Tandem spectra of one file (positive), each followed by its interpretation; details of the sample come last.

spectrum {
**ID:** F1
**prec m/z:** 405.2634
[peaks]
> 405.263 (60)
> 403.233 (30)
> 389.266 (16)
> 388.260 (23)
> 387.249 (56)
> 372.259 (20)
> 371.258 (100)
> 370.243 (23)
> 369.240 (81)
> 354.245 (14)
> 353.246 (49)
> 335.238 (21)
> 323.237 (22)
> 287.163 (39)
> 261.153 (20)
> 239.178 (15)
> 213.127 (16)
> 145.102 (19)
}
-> Precursor loses 2 H2O to 369.240. C24H37O5+; most likely C24H36O5 as [M+H]+. No structure assigned. Retention time: 251 s.

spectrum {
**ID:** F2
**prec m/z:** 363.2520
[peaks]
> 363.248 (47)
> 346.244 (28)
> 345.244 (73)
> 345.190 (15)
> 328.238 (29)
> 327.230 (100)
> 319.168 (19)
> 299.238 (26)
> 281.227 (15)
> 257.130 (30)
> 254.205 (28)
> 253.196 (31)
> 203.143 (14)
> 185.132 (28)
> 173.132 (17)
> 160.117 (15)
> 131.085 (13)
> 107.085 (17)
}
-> Precursor loses 2 H2O to 327.230. Composition C22H35O4+; not identified further. Retention time: 261 s.

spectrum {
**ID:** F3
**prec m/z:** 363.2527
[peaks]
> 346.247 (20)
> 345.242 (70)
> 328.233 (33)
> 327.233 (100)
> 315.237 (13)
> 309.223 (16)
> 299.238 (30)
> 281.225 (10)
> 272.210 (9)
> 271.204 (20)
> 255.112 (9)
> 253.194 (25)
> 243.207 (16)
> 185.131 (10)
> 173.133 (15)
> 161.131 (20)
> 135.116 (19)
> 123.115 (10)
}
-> Precursor loses H2O to 345.242. Composition C22H35O4+; not identified further. This scan alone may not settle the call. Retention time: 262 s.

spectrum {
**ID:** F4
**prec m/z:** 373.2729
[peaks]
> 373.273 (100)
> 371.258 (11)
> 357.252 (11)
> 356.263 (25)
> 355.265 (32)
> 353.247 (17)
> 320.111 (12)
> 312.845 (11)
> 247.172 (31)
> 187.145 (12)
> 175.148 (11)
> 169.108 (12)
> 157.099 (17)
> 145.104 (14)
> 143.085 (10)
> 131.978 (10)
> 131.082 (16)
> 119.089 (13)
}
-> Tentative composition C24H37O3+. Some main peaks are unassigned, so the spectrum may be mixed. Retention time: 260 s.

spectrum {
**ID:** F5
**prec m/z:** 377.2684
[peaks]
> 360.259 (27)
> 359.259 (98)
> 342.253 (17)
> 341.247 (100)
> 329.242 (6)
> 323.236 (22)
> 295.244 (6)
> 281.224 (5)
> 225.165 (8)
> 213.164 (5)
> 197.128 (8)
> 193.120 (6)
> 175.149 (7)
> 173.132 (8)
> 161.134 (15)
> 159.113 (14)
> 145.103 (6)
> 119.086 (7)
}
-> Precursor loses 2 H2O to 341.247, 3 H2O to 323.236. Composition C23H37O4+; not identified further. This scan alone may not settle the call. Retention time: 268 s.

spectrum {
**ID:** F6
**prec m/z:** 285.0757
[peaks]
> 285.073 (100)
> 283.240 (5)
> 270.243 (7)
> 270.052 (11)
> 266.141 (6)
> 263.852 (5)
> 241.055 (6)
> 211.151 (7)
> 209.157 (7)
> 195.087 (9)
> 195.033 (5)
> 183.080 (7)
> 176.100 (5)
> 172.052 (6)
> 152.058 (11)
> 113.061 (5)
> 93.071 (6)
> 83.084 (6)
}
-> Tentative composition C16H13O5+. Retention time: 265 s.

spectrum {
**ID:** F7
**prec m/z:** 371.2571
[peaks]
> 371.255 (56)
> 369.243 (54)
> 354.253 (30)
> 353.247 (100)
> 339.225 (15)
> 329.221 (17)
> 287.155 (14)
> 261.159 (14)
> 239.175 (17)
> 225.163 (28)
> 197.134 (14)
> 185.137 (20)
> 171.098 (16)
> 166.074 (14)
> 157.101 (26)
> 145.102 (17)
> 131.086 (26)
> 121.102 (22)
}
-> Composition C24H35O3+; not identified further. Retention time: 250 s.

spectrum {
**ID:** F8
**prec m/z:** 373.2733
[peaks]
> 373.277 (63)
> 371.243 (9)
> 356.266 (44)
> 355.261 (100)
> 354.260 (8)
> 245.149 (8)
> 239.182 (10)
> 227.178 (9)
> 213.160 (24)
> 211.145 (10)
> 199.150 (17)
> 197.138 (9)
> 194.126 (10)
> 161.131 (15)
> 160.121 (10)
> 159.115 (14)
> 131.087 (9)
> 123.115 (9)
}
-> Precursor loses H2O to 355.261. Small ions: 161.131 C12H17+. Retention time: 263 s.

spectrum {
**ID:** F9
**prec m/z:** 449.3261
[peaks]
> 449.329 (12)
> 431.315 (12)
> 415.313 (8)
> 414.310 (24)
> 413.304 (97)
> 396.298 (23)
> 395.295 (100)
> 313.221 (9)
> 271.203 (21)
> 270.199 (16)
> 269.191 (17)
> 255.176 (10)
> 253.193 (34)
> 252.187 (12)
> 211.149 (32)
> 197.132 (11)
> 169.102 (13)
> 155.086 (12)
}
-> Precursor loses H2O to 431.315, 2 H2O to 413.304. Composition C27H45O5+; not identified further. This scan alone may not settle the call. Retention time: 269 s.

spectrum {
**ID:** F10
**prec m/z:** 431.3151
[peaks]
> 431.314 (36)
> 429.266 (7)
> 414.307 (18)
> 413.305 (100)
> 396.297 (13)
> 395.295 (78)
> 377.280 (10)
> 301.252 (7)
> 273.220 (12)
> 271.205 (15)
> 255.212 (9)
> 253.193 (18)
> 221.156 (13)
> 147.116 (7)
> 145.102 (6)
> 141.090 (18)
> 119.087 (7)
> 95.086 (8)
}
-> Composition C27H43O4+; not identified further. Retention time: 269 s.

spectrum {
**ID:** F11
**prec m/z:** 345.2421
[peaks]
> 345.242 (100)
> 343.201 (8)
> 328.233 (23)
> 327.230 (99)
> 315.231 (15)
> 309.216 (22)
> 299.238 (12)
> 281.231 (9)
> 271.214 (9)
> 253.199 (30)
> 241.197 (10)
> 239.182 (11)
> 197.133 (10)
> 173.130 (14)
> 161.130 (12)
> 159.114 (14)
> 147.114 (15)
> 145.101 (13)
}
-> Precursor loses H2O to 327.230, CH2O to 315.231. Composition C22H33O3+; not identified further. This scan alone may not settle the call. Retention time: 262 s.

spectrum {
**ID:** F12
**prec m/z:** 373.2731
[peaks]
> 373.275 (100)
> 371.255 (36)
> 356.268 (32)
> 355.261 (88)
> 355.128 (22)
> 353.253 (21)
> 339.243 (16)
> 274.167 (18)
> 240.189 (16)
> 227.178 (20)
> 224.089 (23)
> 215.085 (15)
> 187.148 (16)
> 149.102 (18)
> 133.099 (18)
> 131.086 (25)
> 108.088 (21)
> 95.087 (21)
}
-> Precursor loses H2O to 355.261. Composition C24H37O3+; not identified further. Retention time: 261 s.

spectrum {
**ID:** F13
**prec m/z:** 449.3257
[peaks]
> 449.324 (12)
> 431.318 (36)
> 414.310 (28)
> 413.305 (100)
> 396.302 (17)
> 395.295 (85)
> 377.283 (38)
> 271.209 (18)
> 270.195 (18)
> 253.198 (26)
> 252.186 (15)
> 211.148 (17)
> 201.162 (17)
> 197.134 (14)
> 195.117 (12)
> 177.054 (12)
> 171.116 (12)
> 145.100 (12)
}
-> Precursor loses 2 H2O to 413.305. Composition C27H45O5+; not identified further. Retention time: 266 s.

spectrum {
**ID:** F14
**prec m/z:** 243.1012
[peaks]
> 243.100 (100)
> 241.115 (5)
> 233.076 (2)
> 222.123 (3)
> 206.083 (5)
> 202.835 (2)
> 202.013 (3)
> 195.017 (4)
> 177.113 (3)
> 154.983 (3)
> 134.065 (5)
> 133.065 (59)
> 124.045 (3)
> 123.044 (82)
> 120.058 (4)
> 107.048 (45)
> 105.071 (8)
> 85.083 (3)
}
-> C15H15O3+; most likely C15H14O3 as [M+H]+. No structure assigned. This scan alone may not settle the call. Retention time: 260 s.
Possible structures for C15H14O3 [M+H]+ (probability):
- Equol, Oc1ccc(C2COc3cc(O)ccc3C2)cc1 0.24
- 3-(3-hydroxyphenyl)-3,4-dihydro-2H-1-benzopyran-7-ol, Oc1cccc(C2COc3cc(O)ccc3C2)c1 0.08
- 7,4'-Dihydroxyflavan, Oc1ccc(C2CCc3ccc(O)cc3O2)cc1 0.03
- none of these 0.65

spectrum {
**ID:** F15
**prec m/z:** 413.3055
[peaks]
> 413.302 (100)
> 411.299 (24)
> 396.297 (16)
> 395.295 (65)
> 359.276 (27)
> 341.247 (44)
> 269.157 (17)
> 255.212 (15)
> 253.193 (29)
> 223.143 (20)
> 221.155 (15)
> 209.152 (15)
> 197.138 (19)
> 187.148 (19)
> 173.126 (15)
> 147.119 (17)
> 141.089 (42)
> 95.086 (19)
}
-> Precursor loses H2O to 395.295. Composition C27H41O3+; not identified further. This scan alone may not settle the call. Retention time: 266 s.

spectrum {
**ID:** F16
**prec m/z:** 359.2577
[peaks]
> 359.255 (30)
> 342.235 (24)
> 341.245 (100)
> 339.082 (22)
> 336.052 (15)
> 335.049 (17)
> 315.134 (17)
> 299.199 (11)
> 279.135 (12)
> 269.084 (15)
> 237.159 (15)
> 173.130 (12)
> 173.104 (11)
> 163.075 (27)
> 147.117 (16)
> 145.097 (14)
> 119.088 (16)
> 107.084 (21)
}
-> Composition C23H35O3+; not identified further. Some main peaks are unassigned, so the spectrum may be mixed. Retention time: 256 s.

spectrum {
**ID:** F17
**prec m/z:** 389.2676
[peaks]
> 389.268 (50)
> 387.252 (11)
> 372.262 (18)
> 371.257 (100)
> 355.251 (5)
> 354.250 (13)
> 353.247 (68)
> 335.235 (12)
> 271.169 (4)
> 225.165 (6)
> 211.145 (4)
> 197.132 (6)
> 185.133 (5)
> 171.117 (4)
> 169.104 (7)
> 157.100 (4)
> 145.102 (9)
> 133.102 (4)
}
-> Precursor loses H2O to 371.257, 3 H2O to 335.235. Composition C24H37O4+; not identified further. This scan alone may not settle the call. Retention time: 251 s.
Possible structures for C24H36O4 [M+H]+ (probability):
- 3,12-Diketocholanic acid, CC(CCC(=O)O)C1CCC2C3CCC4CC(=O)CCC4(C)C3CC(=O)C12C 0.22
- none of these 0.78

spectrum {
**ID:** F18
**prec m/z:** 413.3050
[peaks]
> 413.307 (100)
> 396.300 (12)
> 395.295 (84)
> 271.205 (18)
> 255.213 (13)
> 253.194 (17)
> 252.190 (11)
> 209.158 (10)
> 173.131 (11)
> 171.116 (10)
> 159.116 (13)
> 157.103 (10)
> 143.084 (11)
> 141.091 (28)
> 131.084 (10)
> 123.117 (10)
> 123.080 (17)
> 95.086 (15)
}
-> Small ions: 171.116 C13H15+, 159.116 C12H15+, 123.080 C8H11O+. Retention time: 269 s.

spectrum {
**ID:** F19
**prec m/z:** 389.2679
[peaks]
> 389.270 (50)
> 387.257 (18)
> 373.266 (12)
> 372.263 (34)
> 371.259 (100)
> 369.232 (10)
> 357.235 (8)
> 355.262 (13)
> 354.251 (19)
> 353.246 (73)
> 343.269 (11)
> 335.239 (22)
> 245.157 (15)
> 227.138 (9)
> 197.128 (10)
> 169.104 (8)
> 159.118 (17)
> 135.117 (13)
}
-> Precursor loses 2 H2O to 353.246. Small ions: 135.117 C10H15+. Retention time: 252 s.

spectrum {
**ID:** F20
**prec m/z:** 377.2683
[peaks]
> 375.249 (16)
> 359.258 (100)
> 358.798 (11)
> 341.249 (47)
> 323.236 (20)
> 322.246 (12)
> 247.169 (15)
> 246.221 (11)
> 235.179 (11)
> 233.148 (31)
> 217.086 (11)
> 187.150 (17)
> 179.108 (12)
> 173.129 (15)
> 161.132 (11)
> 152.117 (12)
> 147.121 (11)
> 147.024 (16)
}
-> Precursor loses 3 H2O to 323.236. C23H37O4+; most likely C23H36O4 as [M+H]+. No structure assigned. Retention time: 258 s.

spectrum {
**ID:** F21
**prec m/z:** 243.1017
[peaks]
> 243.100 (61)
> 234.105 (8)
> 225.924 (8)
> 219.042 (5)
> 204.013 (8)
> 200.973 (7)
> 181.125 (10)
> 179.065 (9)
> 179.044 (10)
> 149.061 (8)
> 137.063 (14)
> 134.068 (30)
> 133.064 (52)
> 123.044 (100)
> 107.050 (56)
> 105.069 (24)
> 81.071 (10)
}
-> C15H15O3+; most likely C15H14O3 as [M+H]+. No structure assigned. This scan alone may not settle the call. Retention time: 261 s.
Possible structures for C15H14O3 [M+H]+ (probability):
- Equol, Oc1ccc(C2COc3cc(O)ccc3C2)cc1 0.21
- 3-(3-hydroxyphenyl)-3,4-dihydro-2H-1-benzopyran-7-ol, Oc1cccc(C2COc3cc(O)ccc3C2)c1 0.07
- none of these 0.72

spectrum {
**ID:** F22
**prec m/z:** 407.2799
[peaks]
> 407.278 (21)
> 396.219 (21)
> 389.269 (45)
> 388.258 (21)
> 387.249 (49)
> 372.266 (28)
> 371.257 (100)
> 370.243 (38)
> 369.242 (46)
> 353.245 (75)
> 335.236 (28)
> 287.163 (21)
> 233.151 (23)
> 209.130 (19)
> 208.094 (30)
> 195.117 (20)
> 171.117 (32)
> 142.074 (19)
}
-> Precursor loses H2O to 389.269, 2 H2O to 371.257. Peaks explained: 371.257 C24H35O3+, 335.236 C24H31O+, 195.117 C15H15+, 171.117 C13H15+. Tentative composition C24H39O5+. Retention time: 253 s.

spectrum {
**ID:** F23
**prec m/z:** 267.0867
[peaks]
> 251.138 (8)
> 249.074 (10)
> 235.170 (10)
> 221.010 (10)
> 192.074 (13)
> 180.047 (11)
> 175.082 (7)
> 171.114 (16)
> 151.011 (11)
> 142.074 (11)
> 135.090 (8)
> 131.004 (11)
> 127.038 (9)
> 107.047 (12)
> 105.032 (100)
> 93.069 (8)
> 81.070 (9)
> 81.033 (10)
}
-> Small ions: 81.070 C6H9+, 81.033 C5H5O+. Retention time: 257 s.

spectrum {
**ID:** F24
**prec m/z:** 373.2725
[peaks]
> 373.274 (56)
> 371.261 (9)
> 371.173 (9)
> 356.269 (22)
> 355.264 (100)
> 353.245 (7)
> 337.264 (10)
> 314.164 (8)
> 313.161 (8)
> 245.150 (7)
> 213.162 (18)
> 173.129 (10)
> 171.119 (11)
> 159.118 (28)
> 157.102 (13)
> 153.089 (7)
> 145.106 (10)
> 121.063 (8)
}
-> Tentative composition C24H37O3+. Retention time: 262 s.

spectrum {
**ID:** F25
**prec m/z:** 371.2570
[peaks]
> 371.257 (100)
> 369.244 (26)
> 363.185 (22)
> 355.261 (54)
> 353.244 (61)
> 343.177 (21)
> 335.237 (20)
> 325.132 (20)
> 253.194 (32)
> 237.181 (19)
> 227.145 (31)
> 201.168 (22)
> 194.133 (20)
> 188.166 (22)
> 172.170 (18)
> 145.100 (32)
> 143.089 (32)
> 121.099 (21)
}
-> Tentative composition C24H35O3+. Some main peaks are unassigned, so the spectrum may be mixed. Retention time: 253 s.

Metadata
Sample origin: Mus musculus
Acquired on: maXis
Project: CalTech murine model autism study
